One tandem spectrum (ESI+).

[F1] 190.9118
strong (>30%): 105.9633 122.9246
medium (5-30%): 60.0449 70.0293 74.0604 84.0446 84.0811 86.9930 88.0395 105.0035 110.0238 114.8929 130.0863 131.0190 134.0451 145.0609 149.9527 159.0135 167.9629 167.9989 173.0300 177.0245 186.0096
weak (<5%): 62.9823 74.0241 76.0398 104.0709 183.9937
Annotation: No formula scored well. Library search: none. RT 18 s.

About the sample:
Sample origin: Golden Syrian hamster
Instrument: Q Exactive Plus
Method: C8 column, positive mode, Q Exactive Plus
Treatment: antibiotics
Material: spleen
Health: infected with Leishmania donovani
Dataset: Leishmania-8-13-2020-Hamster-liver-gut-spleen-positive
